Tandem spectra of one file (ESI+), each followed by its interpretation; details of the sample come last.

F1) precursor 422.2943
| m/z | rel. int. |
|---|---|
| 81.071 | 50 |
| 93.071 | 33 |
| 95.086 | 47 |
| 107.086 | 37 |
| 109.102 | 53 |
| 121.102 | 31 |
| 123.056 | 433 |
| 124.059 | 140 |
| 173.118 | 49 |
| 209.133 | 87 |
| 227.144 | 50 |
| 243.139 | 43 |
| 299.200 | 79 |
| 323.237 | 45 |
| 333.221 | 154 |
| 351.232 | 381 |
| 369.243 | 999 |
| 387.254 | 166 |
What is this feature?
Low-mass fragments fit 123.056 C6H7N2O+, 109.102 C8H13+, 81.071 C6H9+. Observed at 7.0 min.

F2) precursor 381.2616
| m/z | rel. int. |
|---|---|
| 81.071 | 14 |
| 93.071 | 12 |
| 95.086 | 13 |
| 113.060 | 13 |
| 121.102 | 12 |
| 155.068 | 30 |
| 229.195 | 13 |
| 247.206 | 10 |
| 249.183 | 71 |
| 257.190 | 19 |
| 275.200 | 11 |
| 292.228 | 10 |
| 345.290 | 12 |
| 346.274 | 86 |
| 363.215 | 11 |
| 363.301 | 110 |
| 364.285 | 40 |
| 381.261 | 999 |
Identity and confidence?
Low-mass fragments fit 121.102 C9H13+, 113.060 C6H9O2+, 95.086 C7H11+, 93.071 C7H9+, 81.071 C6H9+. Observed at 7.1 min.

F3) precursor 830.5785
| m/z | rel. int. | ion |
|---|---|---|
| 199.148 | 21 |  |
| 209.133 | 35 |  |
| 225.164 | 23 |  |
| 227.143 | 45 | C16H19O+ |
| 235.148 | 76 | C18H19+ |
| 245.154 | 103 | C16H21O2+ |
| 253.159 | 103 | C18H21O+ |
| 271.169 | 220 | C18H23O2+ |
| 285.185 | 40 | C19H25O2+ |
| 297.185 | 50 | C20H25O2+ |
| 311.201 | 29 |  |
| 317.226 | 147 | C24H29+ |
| 335.237 | 412 | C24H31O+ |
| 353.248 | 999 | C24H33O2+ |
| 371.258 | 417 | C24H35O3+ |
| 389.269 | 557 | C24H37O4+ |
| 407.280 | 64 | C24H39O5+ |
| 424.306 | 167 | C24H42NO5+ |
What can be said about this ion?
Likely 3-Dehydrocholic acid, CC(CCC(=O)O)C1CCC2C3C(O)CC4CC(=O)CCC4(C)C3CC(O)C12C or a close isomer (C24H38O5, [2M+NH4]+). Class: Steroids and steroid derivatives. Another ion of the same compound would help confirm this. Estimated probability 0.75. Observed at 6.8 min.

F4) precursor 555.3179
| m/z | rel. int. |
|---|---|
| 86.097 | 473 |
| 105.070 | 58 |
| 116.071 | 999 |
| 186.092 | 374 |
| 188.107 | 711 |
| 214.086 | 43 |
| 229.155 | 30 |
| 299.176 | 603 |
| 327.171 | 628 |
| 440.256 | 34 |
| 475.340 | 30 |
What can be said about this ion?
Low-mass fragments fit 116.071 C5H10NO2+, 105.070 C8H9+, 86.097 C5H12N+. Commonly read as 86.097 (leucine or isoleucine immonium), though other structures fit. Tentative formulas, best first: C30H43N4O6+ 0.09. Observed at 7.0 min.

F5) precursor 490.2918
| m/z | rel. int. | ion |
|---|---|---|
| 86.097 | 999 | C5H12N+ |
| 116.071 | 326 | C5H10NO2+ |
| 229.155 | 109 | C11H21N2O3+ |
| 234.149 | 476 | C14H20NO2+ |
| 262.144 | 234 | C15H20NO3+ |
| 375.228 | 35 |  |
Best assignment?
C26H40N3O6+; most likely C26H39N3O6 as [M+H]+. No structure assigned. Class: Carboxylic acids and derivatives. Estimated probability 0.86. Observed at 6.6 min.

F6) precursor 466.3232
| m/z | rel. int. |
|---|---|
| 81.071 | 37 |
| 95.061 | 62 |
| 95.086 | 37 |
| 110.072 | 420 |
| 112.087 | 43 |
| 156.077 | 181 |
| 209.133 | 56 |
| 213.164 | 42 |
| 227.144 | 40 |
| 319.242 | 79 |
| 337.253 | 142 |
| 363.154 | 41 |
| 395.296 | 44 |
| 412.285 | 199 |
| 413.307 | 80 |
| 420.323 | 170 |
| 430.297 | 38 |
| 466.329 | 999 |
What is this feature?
Low-mass fragments fit 156.077 C6H10N3O2+, 95.086 C7H11+, 95.061 C5H7N2+, 81.071 C6H9+. Observed at 6.6 min.

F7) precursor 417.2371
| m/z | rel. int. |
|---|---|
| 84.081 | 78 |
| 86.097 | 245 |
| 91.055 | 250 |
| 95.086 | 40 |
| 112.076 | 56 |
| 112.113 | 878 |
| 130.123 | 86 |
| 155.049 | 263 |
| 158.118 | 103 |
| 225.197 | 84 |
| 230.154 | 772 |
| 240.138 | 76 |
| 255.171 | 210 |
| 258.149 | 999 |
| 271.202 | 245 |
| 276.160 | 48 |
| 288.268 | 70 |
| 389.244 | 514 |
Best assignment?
Losses from the precursor: CO to 389.244. Low-mass fragments fit 112.113 C7H14N+, 112.076 C6H10NO+, 91.055 C7H7+, 86.097 C5H12N+, 84.081 C5H10N+. Commonly read as 91.055 (benzyl or tropylium), 86.097 (leucine or isoleucine immonium), though other structures fit. Observed at 7.1 min.

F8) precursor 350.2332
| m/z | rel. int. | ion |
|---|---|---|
| 175.112 | 43 | C12H15O+ |
| 189.128 | 27 |  |
| 195.117 | 105 |  |
| 209.133 | 21 |  |
| 213.128 | 39 |  |
| 251.180 | 391 | C19H23+ |
| 269.190 | 999 | C19H25O+ |
| 279.175 | 39 |  |
| 297.185 | 128 | C20H25O2+ |
| 315.196 | 655 | C20H27O3+ |
| 332.222 | 25 |  |
What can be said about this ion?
Tentatively CC(C)(O)c1ccc2c(c1)C(O)CC1C(C)(C(=O)O)CCCC21C or a related isomer (C20H28O4, [M+NH4]+). Estimated probability 0.63. Observed at 6.8 min.
Possible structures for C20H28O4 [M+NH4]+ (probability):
  CC(C)(O)c1ccc2c(c1)C(O)CC1C(C)(C(=O)O)CCCC21C: 27%
  CC(CO)c1ccc2c(c1)C(O)CC1C(C)(C(=O)O)CCCC21C: 12%
  1beta,7beta-Dihydroxydehydroabietic acid, CC(C)c1ccc2c(c1)C(O)CC1C(C)(C(=O)O)CCC(O)C21C: 5%
  CC(C)(O)c1ccc2c(c1)CCC1C(C)(C(=O)O)CCC(O)C21C: 3%
  CC(O)(CO)c1ccc2c(c1)CCC1C(C)(C(=O)O)CCCC21C: 3%
  not listed: 50%

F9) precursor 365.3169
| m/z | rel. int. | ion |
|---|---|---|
| 81.070 | 95 | C6H9+ |
| 93.070 | 56 | C7H9+ |
| 95.086 | 90 | C7H11+ |
| 107.086 | 50 | C8H11+ |
| 109.102 | 46 | C8H13+ |
| 119.086 | 41 | C9H11+ |
| 121.102 | 61 | C9H13+ |
| 133.102 | 45 | C10H13+ |
| 135.117 | 34 | C10H15+ |
| 147.117 | 32 | C11H15+ |
| 238.167 | 73 | C13H22N2O2+• |
| 283.169 | 32 |  |
| 284.173 | 262 |  |
| 303.194 | 55 |  |
| 330.178 | 94 |  |
| 330.280 | 42 | C22H36NO+ |
| 348.290 | 720 | C22H38NO2+ |
| 365.317 | 999 | C22H41N2O2+ precursor |
Best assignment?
A weak lead: FA 18:3;O amide of putrescine, C22H40N2O2, [M+H]+. Estimated probability 0.59. Observed at 6.8 min.

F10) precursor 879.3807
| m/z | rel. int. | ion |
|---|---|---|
| 115.087 | 44 | C5H11N2O+ |
| 145.029 | 154 | C9H5O2+ |
| 177.055 | 999 | C10H9O3+ |
| 248.128 | 53 | C14H18NO3+ |
| 265.087 | 30 |  |
| 265.155 | 220 | C14H21N2O3+ |
| 291.134 | 146 | C15H19N2O4+ |
| 293.081 | 48 | C18H13O4+ |
| 307.097 | 106 | C19H15O4+ |
| 308.068 | 36 |  |
| 323.091 | 38 |  |
| 325.107 | 185 | C19H17O5+ |
| 351.087 | 265 | C20H15O6+ |
| 413.208 | 42 | C23H29N2O5+ |
| 439.187 | 140 | C24H27N2O6+ |
| 589.255 | 46 | C33H37N2O8+ |
| 615.234 | 34 |  |
| 703.334 | 130 | C38H47N4O9+ |
What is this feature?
C48H55N4O12+; most likely C48H54N4O12 as [M+H]+. No structure assigned. Estimated probability 0.88. Observed at 6.5 min.

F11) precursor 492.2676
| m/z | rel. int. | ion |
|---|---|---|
| 86.097 | 110 | C5H12N+ |
| 91.055 | 70 | C7H7+ |
| 104.108 | 63 | C5H14NO+ |
| 112.113 | 39 |  |
| 132.102 | 49 | C6H14NO2+ |
| 158.118 | 75 | C8H16NO2+ |
| 169.134 | 68 | C9H17N2O+ |
| 174.092 | 160 | C11H12NO+ |
| 215.140 | 53 | C10H19N2O3+ |
| 243.150 | 144 | C15H19N2O+ |
| 259.180 | 73 | C16H23N2O+ |
| 287.176 | 199 | C17H23N2O2+ |
| 289.155 | 143 | C16H21N2O3+ |
| 315.170 | 43 | C18H23N2O3+ |
| 320.223 | 43 | C19H30NO3+ |
| 333.181 | 999 | C18H25N2O4+ |
| 474.323 | 70 |  |
| 492.262 | 171 |  |
Identity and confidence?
Tentative composition C25H38N3O7+. Estimated probability 0.52. Observed at 6.9 min.

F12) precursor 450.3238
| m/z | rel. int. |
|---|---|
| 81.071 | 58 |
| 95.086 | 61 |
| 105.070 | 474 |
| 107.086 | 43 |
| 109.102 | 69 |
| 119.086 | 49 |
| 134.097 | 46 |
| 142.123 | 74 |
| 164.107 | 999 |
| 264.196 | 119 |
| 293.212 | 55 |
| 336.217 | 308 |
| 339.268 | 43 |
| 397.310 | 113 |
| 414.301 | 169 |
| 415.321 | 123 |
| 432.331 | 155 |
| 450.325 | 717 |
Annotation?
Low-mass fragments fit 109.102 C8H13+, 105.070 C8H9+, 95.086 C7H11+, 81.071 C6H9+. Tentative formulas, best first: C26H44NO5+ 0.35. Observed at 7.0 min.

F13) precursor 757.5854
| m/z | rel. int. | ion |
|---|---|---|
| 81.071 | 29 |  |
| 147.081 | 36 |  |
| 151.076 | 27 |  |
| 163.076 | 29 |  |
| 175.076 | 44 | C11H11O2+ |
| 175.112 | 22 |  |
| 194.118 | 21 |  |
| 227.180 | 32 |  |
| 245.190 | 73 | C17H25O+ |
| 255.175 | 39 |  |
| 273.185 | 82 | C18H25O2+ |
| 290.212 | 76 | C18H28NO2+ |
| 344.259 | 326 | C22H34NO2+ |
| 361.285 | 976 | C22H37N2O2+ |
| 379.296 | 999 | C22H39N2O3+ |
| 425.231 | 24 |  |
Identity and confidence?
Tentative composition C44H77N4O6+. Estimated probability 0.58. Observed at 6.7 min.

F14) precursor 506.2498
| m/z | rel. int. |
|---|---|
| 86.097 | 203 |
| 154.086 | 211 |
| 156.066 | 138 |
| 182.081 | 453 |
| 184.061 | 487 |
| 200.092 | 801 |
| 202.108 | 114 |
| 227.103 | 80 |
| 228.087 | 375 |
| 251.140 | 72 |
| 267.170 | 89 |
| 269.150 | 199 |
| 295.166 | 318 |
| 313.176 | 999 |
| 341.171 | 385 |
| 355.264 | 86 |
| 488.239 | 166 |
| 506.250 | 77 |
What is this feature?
Losses from the precursor: H2O to 488.239. Low-mass fragments fit 86.097 C5H12N+. Commonly read as 86.097 (leucine or isoleucine immonium), though other structures fit. Tentative formulas, best first: C25H36N3O8+ 0.42. Observed at 6.6 min.

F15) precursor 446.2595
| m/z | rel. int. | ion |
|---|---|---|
| 81.071 | 151 | C6H9+ |
| 89.042 | 105 | C4H9S+ |
| 93.071 | 114 | C7H9+ |
| 95.086 | 111 | C7H11+ |
| 100.113 | 145 | C6H14N+ |
| 125.097 | 134 | C8H13O+ |
| 136.062 | 389 |  |
| 158.027 | 135 | C6H8NO2S+ |
| 187.079 | 416 | C9H15O2S+ |
| 204.106 | 999 | C9H18NO2S+ |
| 216.105 | 99 | C10H18NO2S+ |
| 228.106 | 421 | C11H18NO2S+ |
| 246.116 | 125 | C11H20NO3S+ |
| 293.211 | 138 | C18H29O3+ |
| 314.142 | 121 | C15H24NO4S+ |
| 414.232 | 240 | C21H36NO5S+ |
| 428.255 | 105 |  |
| 428.326 | 117 |  |
What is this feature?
Tentative composition C22H40NO6S+. This scan alone may not settle the call. Estimated probability 0.71. Observed at 6.9 min.

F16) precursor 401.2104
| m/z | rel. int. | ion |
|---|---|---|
| 76.022 | 60 | C2H6NS+ |
| 81.071 | 94 | C6H9+ |
| 95.086 | 97 | C7H11+ |
| 116.017 | 52 | C4H6NOS+ |
| 139.021 | 71 | C7H7OS+ |
| 145.061 | 127 | C5H9N2O3+ |
| 154.032 | 76 | C7H8NOS+ |
| 155.143 | 126 | C10H19O+ |
| 162.022 | 149 | C5H8NO3S+ |
| 179.049 | 148 |  |
| 222.185 | 938 | C14H24NO+ |
| 223.170 | 105 | C14H23O2+ |
| 239.146 | 73 | C14H23OS+ |
| 262.181 | 148 | C16H24NO2+ |
| 280.173 | 549 | C16H26NOS+ |
| 308.168 | 999 | C17H26NO2S+ |
| 383.335 | 103 |  |
| 401.213 | 74 | C19H33N2O5S+ precursor |
Annotation?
C19H33N2O5S+; most likely C19H32N2O5S as [M+H]+. No structure assigned. Estimated probability 0.81. Observed at 7.1 min.

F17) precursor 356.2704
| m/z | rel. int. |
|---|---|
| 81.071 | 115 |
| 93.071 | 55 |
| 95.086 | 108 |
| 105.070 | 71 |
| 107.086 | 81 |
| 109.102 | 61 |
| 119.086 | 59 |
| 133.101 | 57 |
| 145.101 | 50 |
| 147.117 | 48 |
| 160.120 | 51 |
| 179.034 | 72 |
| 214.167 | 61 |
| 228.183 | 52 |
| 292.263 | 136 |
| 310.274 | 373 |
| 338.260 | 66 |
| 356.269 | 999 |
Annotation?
Losses from the precursor: H2O to 338.260. Low-mass fragments fit 147.117 C11H15+, 145.101 C11H13+, 133.101 C10H13+, 119.086 C9H11+, 109.102 C8H13+, 107.086 C8H11+, 105.070 C8H9+, 95.086 C7H11+, 93.071 C7H9+, 81.071 C6H9+. Observed at 7.0 min.

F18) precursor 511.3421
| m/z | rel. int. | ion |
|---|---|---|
| 81.034 | 32 |  |
| 81.071 | 79 | C6H9+ |
| 95.086 | 39 |  |
| 96.045 | 31 |  |
| 109.102 | 41 | C8H13+ |
| 123.117 | 27 |  |
| 147.081 | 38 |  |
| 150.092 | 416 | C9H12NO+ |
| 151.076 | 50 | C9H11O2+ |
| 163.075 | 30 |  |
| 175.112 | 29 |  |
| 245.190 | 40 |  |
| 344.259 | 89 | C22H34NO2+ |
| 439.296 | 550 | C27H39N2O3+ |
| 457.306 | 999 | C27H41N2O4+ |
| 475.317 | 49 | C27H43N2O5+ |
| 493.329 | 112 | C27H45N2O6+ |
| 511.347 | 192 |  |
Which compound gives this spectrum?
C27H47N2O7+; most likely C27H46N2O7 as [M+H]+. No structure assigned. Class: Fatty Acyls. Estimated probability 0.78. Observed at 6.7 min.

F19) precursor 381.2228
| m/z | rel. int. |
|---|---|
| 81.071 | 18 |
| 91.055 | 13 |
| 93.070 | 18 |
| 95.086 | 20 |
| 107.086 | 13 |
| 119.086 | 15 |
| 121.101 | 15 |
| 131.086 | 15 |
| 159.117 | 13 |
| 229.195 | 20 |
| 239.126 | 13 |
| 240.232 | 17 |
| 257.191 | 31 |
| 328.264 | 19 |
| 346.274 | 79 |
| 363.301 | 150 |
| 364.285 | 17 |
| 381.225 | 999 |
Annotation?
Tentative composition C19H34NaO6+. This scan alone may not settle the call. Observed at 7.0 min.

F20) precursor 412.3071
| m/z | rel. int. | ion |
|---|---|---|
| 95.086 | 24 |  |
| 105.070 | 23 |  |
| 107.086 | 26 |  |
| 159.117 | 40 | C12H15+ |
| 161.133 | 25 |  |
| 171.117 | 37 |  |
| 185.133 | 24 |  |
| 199.148 | 29 |  |
| 213.128 | 44 | C15H17O+ |
| 213.164 | 52 | C16H21+ |
| 231.138 | 34 |  |
| 279.208 | 26 |  |
| 281.226 | 65 | C21H29+ |
| 305.227 | 36 |  |
| 323.237 | 109 | C23H31O+ |
| 341.248 | 999 | C23H33O2+ |
| 359.258 | 280 | C23H35O3+ |
| 371.218 | 22 |  |
Which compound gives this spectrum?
[M+NH4]+ of C23H38O5; best candidate, uncertain: Norcholic acid, CC(CC(=O)O)C1CCC2C3C(O)CC4CC(O)CCC4(C)C3CC(O)C12C. Class: Steroids and steroid derivatives. Estimated probability 0.53. Observed at 6.7 min.
Possible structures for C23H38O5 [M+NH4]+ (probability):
  Norcholic acid, CC(CC(=O)O)C1CCC2C3C(O)CC4CC(O)CCC4(C)C3CC(O)C12C: 53%
  CC(CCC(=O)O)C1CCC2C1C(O)CC1C2C(O)CC2CC(O)CCC21C: 8%
  CC(CCC(=O)O)C1CCC2C3C(O)CC4CC(O)CCC4C3CC(O)C12C: 5%
  Noravicholic acid, CC(CC(=O)O)C1C(O)CC2C3C(O)CC4CC(O)CCC4(C)C3CCC21C: 4%
  CC(CCC(=O)O)C1C(O)CC2C1CCC1C2C(O)CC2CC(O)CCC21C: 4%
  not listed: 26%

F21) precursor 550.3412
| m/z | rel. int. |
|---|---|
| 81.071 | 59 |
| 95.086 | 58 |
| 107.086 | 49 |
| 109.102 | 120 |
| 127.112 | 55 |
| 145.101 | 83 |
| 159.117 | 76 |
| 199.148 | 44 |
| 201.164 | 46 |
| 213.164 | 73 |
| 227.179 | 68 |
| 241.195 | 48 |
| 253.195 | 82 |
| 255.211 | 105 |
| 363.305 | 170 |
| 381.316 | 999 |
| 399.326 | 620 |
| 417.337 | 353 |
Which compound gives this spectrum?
C27H52NO8S+; most likely C27H48O8S as [M+NH4]+. No structure assigned. Observed at 6.6 min.

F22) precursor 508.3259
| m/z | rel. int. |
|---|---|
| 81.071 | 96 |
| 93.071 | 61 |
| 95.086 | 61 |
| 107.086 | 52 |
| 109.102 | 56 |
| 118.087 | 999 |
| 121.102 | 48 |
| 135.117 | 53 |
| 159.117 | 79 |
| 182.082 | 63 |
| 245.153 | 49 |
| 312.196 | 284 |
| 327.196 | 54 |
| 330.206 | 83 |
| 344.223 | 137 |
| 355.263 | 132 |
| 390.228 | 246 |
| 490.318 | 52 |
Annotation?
Low-mass fragments fit 159.117 C12H15+, 135.117 C10H15+, 118.087 C5H12NO2+, 109.102 C8H13+, 107.086 C8H11+, 95.086 C7H11+, 93.071 C7H9+, 81.071 C6H9+. Observed at 7.1 min.

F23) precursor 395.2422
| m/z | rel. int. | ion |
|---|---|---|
| 81.071 | 44 | C6H9+ |
| 87.092 | 55 |  |
| 93.071 | 19 | C7H9+ |
| 95.086 | 36 | C7H11+ |
| 107.086 | 23 | C8H11+ |
| 109.101 | 22 | C8H13+ |
| 119.086 | 21 | C9H11+ |
| 121.102 | 19 | C9H13+ |
| 137.060 | 24 | C8H9O2+ |
| 245.190 | 23 | C17H25O+ |
| 278.220 | 19 |  |
| 330.244 | 39 |  |
| 333.242 | 62 | C19H34NaO3+ |
| 359.224 | 22 |  |
| 359.271 | 81 |  |
| 377.233 | 74 | C20H34NaO5+ |
| 377.282 | 144 |  |
| 395.243 | 999 | C20H36NaO6+ precursor |
What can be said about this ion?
Tentative composition C20H36NaO6+. This scan alone may not settle the call. Estimated probability 0.79. Observed at 6.7 min.

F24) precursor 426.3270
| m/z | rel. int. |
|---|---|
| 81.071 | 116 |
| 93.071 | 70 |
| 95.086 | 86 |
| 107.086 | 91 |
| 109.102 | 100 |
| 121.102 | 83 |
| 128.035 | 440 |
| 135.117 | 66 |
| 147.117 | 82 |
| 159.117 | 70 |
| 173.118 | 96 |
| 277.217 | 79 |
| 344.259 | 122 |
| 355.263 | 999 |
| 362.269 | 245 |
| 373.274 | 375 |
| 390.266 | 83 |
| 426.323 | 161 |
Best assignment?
Low-mass fragments fit 159.117 C12H15+, 147.117 C11H15+, 135.117 C10H15+, 128.035 C5H6NO3+, 121.102 C9H13+, 109.102 C8H13+, 107.086 C8H11+, 95.086 C7H11+, 93.071 C7H9+, 81.071 C6H9+. Observed at 7.0 min.

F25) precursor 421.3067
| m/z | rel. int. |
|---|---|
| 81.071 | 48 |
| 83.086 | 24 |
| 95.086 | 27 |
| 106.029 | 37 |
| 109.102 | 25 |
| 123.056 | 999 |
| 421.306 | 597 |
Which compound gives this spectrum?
Tentative formulas, best first: C24H41N2O4+ 0.78. The first would be C24H40N2O4 as [M+H]+. Under C24H41N2O4+: peaks explained: 123.056 C6H7N2O+, 81.071 C6H9+. Observed at 7.0 min.

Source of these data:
Source: Mus musculus
Instrument: Q Exactive
Study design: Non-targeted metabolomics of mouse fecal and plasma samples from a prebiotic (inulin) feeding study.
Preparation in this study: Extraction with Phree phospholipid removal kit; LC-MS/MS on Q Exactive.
This injection: extract: Phree phospholipid removal kit; material: feces; treatment: inulin prebiotic
Dataset: Plasma and Fecal Samples
